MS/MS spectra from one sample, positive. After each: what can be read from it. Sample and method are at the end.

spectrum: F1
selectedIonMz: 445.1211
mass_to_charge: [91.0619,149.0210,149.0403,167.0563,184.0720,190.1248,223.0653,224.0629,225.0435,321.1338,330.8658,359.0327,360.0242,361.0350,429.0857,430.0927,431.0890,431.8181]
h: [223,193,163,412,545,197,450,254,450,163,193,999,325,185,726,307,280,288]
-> Likely siloxane background ion. A better scan would help confirm this. Eluted at 671 s.

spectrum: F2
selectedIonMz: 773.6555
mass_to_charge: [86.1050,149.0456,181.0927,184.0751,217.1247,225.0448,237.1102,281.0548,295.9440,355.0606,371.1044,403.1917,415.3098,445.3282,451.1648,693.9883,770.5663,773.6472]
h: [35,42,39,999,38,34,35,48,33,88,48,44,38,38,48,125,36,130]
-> Likely the lipid SM 39:1;O2 (C44H89N2O6P, [M+H]+). Eluted at 671 s.
Peak formulas, by exact mass: 184.0751 C12H10NO+ | 773.6472 C44H90N2O6P+ precursor

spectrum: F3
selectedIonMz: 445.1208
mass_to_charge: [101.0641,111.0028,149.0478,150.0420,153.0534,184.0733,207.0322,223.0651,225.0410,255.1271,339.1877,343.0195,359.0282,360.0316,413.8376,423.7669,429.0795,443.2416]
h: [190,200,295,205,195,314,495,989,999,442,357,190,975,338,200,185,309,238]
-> Likely siloxane background ion. A better scan would help confirm this. Eluted at 674 s.

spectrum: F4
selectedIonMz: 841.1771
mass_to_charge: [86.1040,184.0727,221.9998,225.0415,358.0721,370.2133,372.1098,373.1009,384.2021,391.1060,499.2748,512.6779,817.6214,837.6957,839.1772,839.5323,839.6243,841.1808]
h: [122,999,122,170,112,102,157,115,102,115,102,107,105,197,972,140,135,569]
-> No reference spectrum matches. No confident formula. Eluted at 677 s.

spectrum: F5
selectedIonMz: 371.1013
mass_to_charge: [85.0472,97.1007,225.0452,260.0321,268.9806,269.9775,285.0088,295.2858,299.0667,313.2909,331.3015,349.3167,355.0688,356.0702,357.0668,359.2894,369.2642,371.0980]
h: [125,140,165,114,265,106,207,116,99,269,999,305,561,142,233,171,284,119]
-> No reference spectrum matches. No confident formula. Small ions: 97.1007 C7H13+. Eluted at 679 s.

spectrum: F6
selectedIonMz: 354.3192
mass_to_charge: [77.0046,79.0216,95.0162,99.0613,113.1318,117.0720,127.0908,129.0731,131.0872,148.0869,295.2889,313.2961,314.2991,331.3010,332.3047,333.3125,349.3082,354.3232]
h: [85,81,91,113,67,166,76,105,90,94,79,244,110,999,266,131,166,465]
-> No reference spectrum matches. No confident formula. Small ions: 113.1318 C8H17+. Eluted at 681 s.

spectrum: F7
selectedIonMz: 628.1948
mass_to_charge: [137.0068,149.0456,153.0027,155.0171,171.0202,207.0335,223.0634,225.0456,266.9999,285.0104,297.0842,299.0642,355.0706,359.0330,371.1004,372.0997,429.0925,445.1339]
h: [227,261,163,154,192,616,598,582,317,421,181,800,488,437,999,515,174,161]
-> Likely siloxane background ion. A better scan would help confirm this. Eluted at 683 s.

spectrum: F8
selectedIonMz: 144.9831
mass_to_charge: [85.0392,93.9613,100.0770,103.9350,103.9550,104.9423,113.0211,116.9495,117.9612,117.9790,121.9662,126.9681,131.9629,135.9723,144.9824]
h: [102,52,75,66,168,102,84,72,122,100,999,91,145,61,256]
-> Probably not a sample metabolite as such: iron adduct ion, FeC3H7NO2+. A better scan would help confirm this. Eluted at 683 s.

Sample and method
MS platform: maXis 4G
Run type: blank
Dataset: Nobel twin study blood plasma
Keywords: blood, serum, twins, NAFLD, Cirrhosis
